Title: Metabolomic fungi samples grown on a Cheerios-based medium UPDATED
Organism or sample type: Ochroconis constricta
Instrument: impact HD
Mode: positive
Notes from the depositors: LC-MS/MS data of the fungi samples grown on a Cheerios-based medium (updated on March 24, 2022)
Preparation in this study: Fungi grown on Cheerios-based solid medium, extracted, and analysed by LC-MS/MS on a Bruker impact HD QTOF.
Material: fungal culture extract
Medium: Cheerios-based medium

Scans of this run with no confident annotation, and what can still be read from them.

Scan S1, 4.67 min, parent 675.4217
675.425;6% <precursor>
440.249;2%
375.212;3%
373.199;4%
360.219;2%
359.216;7%
359.163;3%
358.207;23%
357.204;100% <C20H30NaO4+>
357.154;7%
355.182;7%
353.160;2%
344.226;4%
343.223;28% <C20H32NaO3+>
342.212;15%
341.209;64% <C20H30NaO3+>
341.160;4%
340.196;6%
339.193;24% <C20H28NaO3+>
339.141;3%
325.217;2%
319.143;6%
291.156;2%
283.116;3%
255.120;3%
223.091;3%
211.095;2%
209.079;5% <C9H14NaO4+>
198.134;2%
197.081;3%
195.097;2%
177.090;2%
139.073;2%
137.057;2%
123.041;6%
Call: Likely formula C40H60O7 ([M+Na]+, ion C40H60NaO7+).

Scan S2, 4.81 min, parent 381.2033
359.216;2%
357.209;2%
343.227;2%
342.207;3%
341.209;15%
340.198;22%
339.194;100% <C22H27O3+ loss of H3NaO>
325.214;4%
323.193;2%
321.182;2%
197.130;2%
185.129;2%
175.148;2%
173.130;2%
163.076;4%
159.116;4%
157.101;2%
147.116;6% <C11H15+>
145.102;4%
137.095;2%
133.101;8% <C10H13+>
123.042;2%
119.085;2%
107.088;3%
Call: Likely formula C22H30O4 ([M+Na]+, ion C22H30NaO4+).
Chance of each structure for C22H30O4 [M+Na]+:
- CC(=O)OC1=CC2=CCC3C(CCC4(C)C(OC(C)=O)CCC34)C2CC1 0.43
- none of these 0.57

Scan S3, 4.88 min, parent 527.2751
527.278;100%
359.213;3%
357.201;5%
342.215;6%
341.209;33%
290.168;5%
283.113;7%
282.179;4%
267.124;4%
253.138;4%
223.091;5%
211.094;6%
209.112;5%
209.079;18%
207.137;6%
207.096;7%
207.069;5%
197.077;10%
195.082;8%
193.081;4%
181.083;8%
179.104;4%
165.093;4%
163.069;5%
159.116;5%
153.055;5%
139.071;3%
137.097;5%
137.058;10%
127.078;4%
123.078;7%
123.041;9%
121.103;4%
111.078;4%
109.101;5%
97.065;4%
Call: Fragments with one fitting formula: 159.116 C12H15+, 153.055 C8H9O3+, 109.101 C8H13+, 97.065 C6H9O+. Formula: undetermined. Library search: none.

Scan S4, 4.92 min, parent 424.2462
424.246;100% <precursor>
422.233;3%
364.222;1%
354.207;1% <C22H28NO3+ loss of C2H7NaO>
352.223;1% <C21H31NNaO2+ loss of C3H4O2>
343.246;2%
342.242;11% <C22H32NO2+ loss of C2H3NaO2>
312.153;1%
273.135;1%
272.202;3%
258.112;1% <C15H16NO3+>
244.170;1% <C16H22NO+>
191.130;4% <C12H17NO+•>
176.106;1% <C11H14NO+>
174.092;1% <C11H12NO+>
137.096;1% <C9H13O+>
123.079;1% <C8H11O+>
121.064;1% <C8H9O+>
Call: Best ion formula, uncertain: C24H35NNaO4+. Another ion of the same compound would help confirm this.

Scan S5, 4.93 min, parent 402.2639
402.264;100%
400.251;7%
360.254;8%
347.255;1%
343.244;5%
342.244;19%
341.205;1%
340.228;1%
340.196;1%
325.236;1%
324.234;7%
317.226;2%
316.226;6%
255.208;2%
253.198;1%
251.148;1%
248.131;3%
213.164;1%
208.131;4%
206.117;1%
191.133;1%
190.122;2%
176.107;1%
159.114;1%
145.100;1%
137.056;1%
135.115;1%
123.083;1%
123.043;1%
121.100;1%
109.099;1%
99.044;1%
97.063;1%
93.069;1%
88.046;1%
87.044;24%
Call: Best ion formula, uncertain: C24H36NO4+.

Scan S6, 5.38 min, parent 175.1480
173.132;6%
160.120;11%
158.109;6%
157.098;5%
147.116;6% <C11H15+ loss of C2H4>
146.109;7%
145.099;27%
144.088;6%
143.086;18%
134.104;5%
133.101;38% <C10H13+ loss of C3H6>
132.090;14%
131.086;34%
130.076;13%
129.069;33%
128.061;19%
120.088;16%
119.085;58% <C9H11+ loss of C4H8>
117.070;16% <C9H9+ loss of C4H10>
115.056;14%
107.085;16% <C8H11+ loss of C5H8>
106.072;8%
105.070;100% <C8H9+ loss of C5H10>
105.045;10%
104.060;5%
103.054;7% <C8H7+ loss of C5H12>
95.085;7% <C7H11+ loss of C6H8>
93.072;6%
92.057;6%
91.054;42% <C7H7+ loss of C6H12>
81.071;10% <C6H9+ loss of C7H10>
79.054;13% <C6H7+ loss of C7H12>
Call: Best ion formula, uncertain: C13H19+. The call may need more than this one scan.

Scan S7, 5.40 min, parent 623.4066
558.018;5%
541.011;2%
540.005;14%
477.987;6%
475.997;3%
455.987;3%
415.972;2%
413.975;3%
393.971;3%
343.226;4%
341.209;4% <C20H30NaO3+>
331.954;4%
326.216;14%
325.214;87% <C20H30NaO2+>
325.160;4%
324.202;18%
323.199;100%
323.150;6%
321.203;2%
321.167;2%
321.133;2%
319.225;7%
283.063;2%
209.078;3%
137.060;3%
123.041;3%
Call: Best ion formula, uncertain: C40H56NaO4+.

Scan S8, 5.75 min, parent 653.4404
388.246;6%
355.283;20% <C21H39O4+>
320.231;24%
319.227;100% <C20H31O3+>
317.212;14% <C20H29O3+>
302.222;7%
301.216;50% <C20H29O2+>
299.199;23% <C20H27O2+>
283.208;23%
273.223;7%
259.169;9% <C17H23O2+>
255.212;10%
243.171;6%
243.138;6% <C16H19O2+>
231.138;6% <C15H19O2+>
229.158;7% <C16H21O+>
221.152;8%
219.139;6% <C14H19O2+>
218.156;7%
199.147;7% <C15H19+>
191.144;6% <C13H19O+>
187.148;7% <C14H19+>
179.104;7%
171.117;6% <C13H15+>
165.088;7%
161.133;7% <C12H17+>
159.117;6% <C12H15+>
149.132;6% <C11H17+>
147.118;6%
139.112;7% <C9H15O+>
139.075;6% <C8H11O2+>
135.117;6% <C10H15+>
133.099;15%
123.080;11% <C8H11O+>
121.099;7%
119.084;10%
Call: Best ion formula, uncertain: C40H61O7+.

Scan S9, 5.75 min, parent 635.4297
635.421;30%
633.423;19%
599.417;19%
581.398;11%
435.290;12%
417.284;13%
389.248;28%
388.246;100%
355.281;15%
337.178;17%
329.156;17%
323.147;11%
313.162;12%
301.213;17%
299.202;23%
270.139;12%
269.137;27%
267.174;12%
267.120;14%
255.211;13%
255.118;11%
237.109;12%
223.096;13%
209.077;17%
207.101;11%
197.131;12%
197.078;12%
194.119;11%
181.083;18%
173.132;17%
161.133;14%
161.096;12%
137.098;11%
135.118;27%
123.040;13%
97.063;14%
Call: Best ion formula, uncertain: C40H59O6+. Another ion of the same compound would help confirm this.

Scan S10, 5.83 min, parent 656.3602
653.508;4%
639.358;3%
638.354;7%
516.349;5%
357.205;2%
355.278;5%
355.185;3%
352.264;2%
340.194;2%
339.193;10%
339.141;2%
317.212;3%
309.132;2%
299.200;2%
295.153;2%
267.120;2%
251.126;2%
237.110;2%
223.094;4%
219.158;17%
218.154;100% <C14H20NO+>
209.077;3%
201.127;3%
191.161;3%
190.159;23% <C13H20N+>
181.082;3%
179.066;2%
173.133;3%
162.089;5%
159.117;4%
148.076;4% <C9H10NO+>
137.058;3%
124.075;7% <C7H10NO+>
123.042;6%
Call: Best ion formula, uncertain: C41H46N5O3+.

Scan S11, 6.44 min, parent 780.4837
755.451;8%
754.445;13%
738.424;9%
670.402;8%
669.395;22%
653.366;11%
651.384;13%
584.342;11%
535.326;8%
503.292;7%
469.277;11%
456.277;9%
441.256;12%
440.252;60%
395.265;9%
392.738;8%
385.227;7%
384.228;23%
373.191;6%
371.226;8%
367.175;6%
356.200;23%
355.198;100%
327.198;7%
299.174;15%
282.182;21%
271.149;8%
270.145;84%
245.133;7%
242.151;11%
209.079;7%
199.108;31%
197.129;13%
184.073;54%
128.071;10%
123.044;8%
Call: Fragments with one fitting formula: 128.071 C6H10NO2+. Formula: undetermined. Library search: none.

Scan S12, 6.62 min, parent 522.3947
522.402;3%
504.385;7% <C34H50NO2+ loss of H2O>
277.143;2%
237.112;2%
223.093;3%
219.158;15%
218.154;100% <C14H20NO+>
201.128;4% <C14H17O+>
200.145;4%
195.099;2%
191.162;6%
191.070;2%
190.159;43% <C13H20N+>
190.124;3%
173.131;3%
162.091;9% <C10H12NO+>
161.084;6%
159.116;2%
159.082;2%
149.084;4%
148.076;4%
147.116;2%
137.059;2%
133.101;3%
131.087;2%
124.075;9% <C7H10NO+>
123.082;2%
121.102;2%
109.103;2%
Call: Best ion formula, uncertain: C34H52NO3+.
